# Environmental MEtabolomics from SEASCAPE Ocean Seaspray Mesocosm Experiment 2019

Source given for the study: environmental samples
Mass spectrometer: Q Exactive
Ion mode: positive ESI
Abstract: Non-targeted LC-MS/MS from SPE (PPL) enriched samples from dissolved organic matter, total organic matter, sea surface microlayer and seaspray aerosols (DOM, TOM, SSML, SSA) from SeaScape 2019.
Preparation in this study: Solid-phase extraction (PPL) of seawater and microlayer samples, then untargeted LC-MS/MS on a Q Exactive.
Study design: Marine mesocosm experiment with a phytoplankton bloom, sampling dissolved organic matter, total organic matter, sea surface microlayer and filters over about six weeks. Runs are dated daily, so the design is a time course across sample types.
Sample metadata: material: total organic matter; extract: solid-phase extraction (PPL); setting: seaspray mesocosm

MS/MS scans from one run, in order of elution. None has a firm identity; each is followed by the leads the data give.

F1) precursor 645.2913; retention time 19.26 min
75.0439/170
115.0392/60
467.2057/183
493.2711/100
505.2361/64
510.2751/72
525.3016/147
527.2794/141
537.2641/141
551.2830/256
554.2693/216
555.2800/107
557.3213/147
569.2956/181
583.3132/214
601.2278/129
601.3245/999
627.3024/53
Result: Fragments with one fitting formula: 115.0392 C5H7O3+, 75.0439 C3H7O2+. No formula scored well. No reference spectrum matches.

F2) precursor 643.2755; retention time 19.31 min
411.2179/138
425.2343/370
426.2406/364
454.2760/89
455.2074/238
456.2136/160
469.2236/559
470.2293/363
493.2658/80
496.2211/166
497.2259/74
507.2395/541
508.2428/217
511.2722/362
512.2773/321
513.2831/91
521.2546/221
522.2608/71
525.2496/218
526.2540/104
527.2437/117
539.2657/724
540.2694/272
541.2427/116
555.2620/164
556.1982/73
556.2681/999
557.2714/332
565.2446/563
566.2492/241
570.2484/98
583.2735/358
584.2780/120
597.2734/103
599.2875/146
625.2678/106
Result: Likely formula C35H38N4O8 ([M+H]+, ion C35H39N4O8+).
Peaks:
411.2179 C26H27N4O+
425.2343 C27H29N4O+
456.2136 C24H30N3O6+
469.2236 C28H29N4O3+
470.2293 C25H32N3O6+
496.2211 C27H32N2O7+•
507.2395 C31H31N4O3+
511.2722 C33H37NO4+•
512.2773 C31H36N4O3+•
539.2657 C32H35N4O4+
541.2427 C31H33N4O5+
555.2620 C34H37NO6+•
556.2681 C34H38NO6+ (CHN3O2 lost)
565.2446 C33H33N4O5+ (C2H6O3 lost)
570.2484 C34H36NO7+ (CH3N3O lost)
599.2875 C34H39N4O6+ (CO2 lost)

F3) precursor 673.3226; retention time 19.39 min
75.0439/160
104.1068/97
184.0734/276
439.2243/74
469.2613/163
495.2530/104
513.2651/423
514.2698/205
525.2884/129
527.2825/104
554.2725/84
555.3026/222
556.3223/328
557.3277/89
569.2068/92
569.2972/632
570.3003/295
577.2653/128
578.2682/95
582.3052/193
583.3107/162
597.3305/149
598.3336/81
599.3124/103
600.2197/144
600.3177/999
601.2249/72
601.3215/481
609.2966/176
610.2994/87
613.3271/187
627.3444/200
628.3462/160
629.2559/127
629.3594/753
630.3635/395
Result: Fragments with one fitting formula: 104.1068 C5H14NO+, 75.0439 C3H7O2+. No formula scored well. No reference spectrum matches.

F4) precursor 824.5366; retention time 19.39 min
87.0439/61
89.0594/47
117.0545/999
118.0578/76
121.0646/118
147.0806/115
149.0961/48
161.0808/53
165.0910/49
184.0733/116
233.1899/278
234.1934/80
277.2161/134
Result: Tentative composition C41H78NO15+.
Peaks:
87.0439 C4H7O2+
89.0594 C4H9O2+
117.0545 C5H9O3+
121.0646 C8H9O+
147.0806 C10H11O+
149.0961 C10H13O+
161.0808 C7H13O4+
165.0910 C10H13O2+
184.0733 C9H12O4+•
233.1899 C16H25O+
277.2161 C18H29O2+

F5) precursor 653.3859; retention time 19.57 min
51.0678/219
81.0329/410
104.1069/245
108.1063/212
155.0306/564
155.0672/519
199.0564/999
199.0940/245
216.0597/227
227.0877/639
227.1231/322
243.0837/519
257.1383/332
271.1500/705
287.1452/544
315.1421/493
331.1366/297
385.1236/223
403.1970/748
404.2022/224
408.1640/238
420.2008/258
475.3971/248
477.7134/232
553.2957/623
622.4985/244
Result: The ion is C33H58NaO11+. This ion alone may not settle the call.

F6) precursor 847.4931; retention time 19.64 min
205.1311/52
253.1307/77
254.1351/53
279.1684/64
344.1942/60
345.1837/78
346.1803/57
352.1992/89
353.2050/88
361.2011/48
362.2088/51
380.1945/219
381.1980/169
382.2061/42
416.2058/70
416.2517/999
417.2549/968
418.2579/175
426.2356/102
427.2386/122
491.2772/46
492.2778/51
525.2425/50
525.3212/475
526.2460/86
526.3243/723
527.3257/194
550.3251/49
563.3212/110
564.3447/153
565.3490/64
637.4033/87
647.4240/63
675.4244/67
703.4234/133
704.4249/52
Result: Likely formula C44H68N6O9 ([M+Na]+, ion C44H68N6NaO9+). This scan alone may not settle the call.
Peaks:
205.1311 C10H18N2NaO+
253.1307 C14H18N2NaO+
254.1351 C8H20N3O6+
279.1684 C13H24N2NaO3+
344.1942 C17H27N3NaO3+
346.1803 C23H24NO2+
352.1992 C19H27N3NaO2+
362.2088 C22H29NNaO2+
380.1945 C20H27N3NaO3+
381.1980 C14H29N4O8+
416.2517 C21H35N3NaO4+
492.2778 C22H39N5NaO6+
525.2425 C24H34N6NaO6+
550.3251 C30H45N3NaO5+
703.4234 C35H60N4NaO9+

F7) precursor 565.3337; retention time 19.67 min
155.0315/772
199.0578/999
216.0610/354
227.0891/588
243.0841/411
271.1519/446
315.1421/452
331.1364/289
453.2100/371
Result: Tentative composition C29H50NaO9+. This scan alone may not settle the call.
Peaks:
155.0315 C5H8NaO4+
199.0578 C7H12NaO5+
227.0891 C9H16NaO5+
243.0841 C9H16NaO6+
271.1519 C12H24NaO5+
315.1421 C13H24NaO7+
331.1364 C13H24NaO8+
453.2100 C21H34NaO9+

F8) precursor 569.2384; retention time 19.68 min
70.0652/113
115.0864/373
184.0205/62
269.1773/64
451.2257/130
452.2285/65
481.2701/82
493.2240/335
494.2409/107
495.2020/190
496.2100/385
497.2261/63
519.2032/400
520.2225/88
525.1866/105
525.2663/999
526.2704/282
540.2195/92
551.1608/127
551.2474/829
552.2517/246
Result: The ion is C32H33N4O6+. This scan alone may not settle the call.

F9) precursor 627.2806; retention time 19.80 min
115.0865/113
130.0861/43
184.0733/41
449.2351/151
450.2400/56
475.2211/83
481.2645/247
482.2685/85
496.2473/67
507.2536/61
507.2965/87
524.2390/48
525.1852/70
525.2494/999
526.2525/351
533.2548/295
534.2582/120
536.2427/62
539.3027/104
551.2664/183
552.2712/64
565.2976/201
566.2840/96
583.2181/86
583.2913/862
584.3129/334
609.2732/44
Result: Tentative composition C35H39N4O7+.
Peaks:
115.0865 C5H11N2O+
130.0861 C6H12NO2+
449.2351 C31H31NO2+•
496.2473 C32H34NO4+
524.2390 C28H34N3O7+
525.2494 C31H33N4O4+
536.2427 C34H34NO5+ (CH5N3O2 lost)
539.3027 C33H39N4O3+ (C2O4 lost)
583.2181 C32H31N4O7+ (C3H8 lost)
583.2913 C34H39N4O5+ (CO2 lost)

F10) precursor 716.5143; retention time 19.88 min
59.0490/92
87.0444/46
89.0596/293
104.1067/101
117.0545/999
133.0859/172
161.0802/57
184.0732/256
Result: Tentatively CCCCCCCCCCCCOCCOCCOCCOCCOCCOCCOCCOCCOCCOCCOCC(=O)OC or a related isomer (C35H70O13, [M+NH4]+).
Ranked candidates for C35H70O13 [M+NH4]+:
CCCCCCCCCCCCOCCOCCOCCOCCOCCOCCOCCOCCOCCOCCOCC(=O)OC: 0.62
not listed: 0.38
Peaks:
59.0490 C3H7O+
87.0444 C4H7O2+
89.0596 C4H9O2+
117.0545 C5H9O3+
133.0859 C6H13O3+
161.0802 C7H13O4+
184.0732 C9H12O4+•

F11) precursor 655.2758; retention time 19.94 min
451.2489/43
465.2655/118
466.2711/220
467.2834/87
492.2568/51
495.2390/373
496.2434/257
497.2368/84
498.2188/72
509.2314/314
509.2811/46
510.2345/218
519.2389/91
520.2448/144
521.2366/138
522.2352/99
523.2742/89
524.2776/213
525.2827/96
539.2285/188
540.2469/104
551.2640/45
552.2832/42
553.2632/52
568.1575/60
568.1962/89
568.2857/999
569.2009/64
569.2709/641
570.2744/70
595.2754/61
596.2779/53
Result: Tentative composition C36H39N4O8+. This scan alone may not settle the call.

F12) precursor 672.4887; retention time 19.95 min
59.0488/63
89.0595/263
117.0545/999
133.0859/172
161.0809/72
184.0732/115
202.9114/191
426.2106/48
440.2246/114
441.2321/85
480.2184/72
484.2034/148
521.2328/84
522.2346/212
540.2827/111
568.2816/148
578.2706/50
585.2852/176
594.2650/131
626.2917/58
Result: Tentative composition C33H70NO12+.
Peaks:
59.0488 C3H7O+
89.0595 C4H9O2+
117.0545 C5H9O3+
133.0859 C6H13O3+
161.0809 C7H13O4+
184.0732 C9H12O4+•

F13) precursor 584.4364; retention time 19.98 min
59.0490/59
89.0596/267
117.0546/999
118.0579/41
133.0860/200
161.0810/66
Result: Tentatively CCCCCCCCCCCCOCCOCCOCCOCCOCCOCCOCCOCC(=O)OC or a related isomer (C29H58O10, [M+NH4]+). Class: Carboxylic acids and derivatives.
Ranked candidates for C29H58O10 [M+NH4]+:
CCCCCCCCCCCCOCCOCCOCCOCCOCCOCCOCCOCC(=O)OC: 0.62
not listed: 0.38
Peaks:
59.0490 C3H7O+
89.0596 C4H9O2+
117.0546 C5H9O3+
133.0860 C6H13O3+
161.0810 C7H13O4+

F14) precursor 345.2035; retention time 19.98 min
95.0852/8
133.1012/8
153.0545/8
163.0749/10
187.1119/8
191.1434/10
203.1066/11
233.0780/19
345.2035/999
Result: Tentative composition C19H30NaO4+.
Peaks:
95.0852 C7H11+
133.1012 C10H13+
153.0545 C8H9O3+
163.0749 C10H11O2+
187.1119 C13H15O+
191.1434 C13H19O+
203.1066 C13H15O2+
233.0780 C11H14NaO4+
345.2035 C19H30NaO4+ (precursor)

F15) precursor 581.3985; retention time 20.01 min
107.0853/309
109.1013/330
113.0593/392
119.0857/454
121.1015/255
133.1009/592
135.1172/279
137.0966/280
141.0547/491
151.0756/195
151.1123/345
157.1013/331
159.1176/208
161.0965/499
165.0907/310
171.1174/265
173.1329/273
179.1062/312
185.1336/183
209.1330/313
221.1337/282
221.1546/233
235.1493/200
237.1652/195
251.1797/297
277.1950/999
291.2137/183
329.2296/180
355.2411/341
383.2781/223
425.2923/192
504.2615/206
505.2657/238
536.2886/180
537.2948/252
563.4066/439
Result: Tentative composition C40H53O3+. This ion alone may not settle the call.
Peaks:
107.0853 C8H11+
109.1013 C8H13+
113.0593 C6H9O2+
119.0857 C9H11+
121.1015 C9H13+
133.1009 C10H13+
135.1172 C10H15+
137.0966 C9H13O+
141.0547 C7H9O3+
151.0756 C9H11O2+
151.1123 C10H15O+
157.1013 C12H13+
159.1176 C12H15+
161.0965 C11H13O+
165.0907 C10H13O2+
171.1174 C13H15+
173.1329 C13H17+
179.1062 C11H15O2+
209.1330 C16H17+
251.1797 C19H23+
277.1950 C21H25+
355.2411 C27H31+
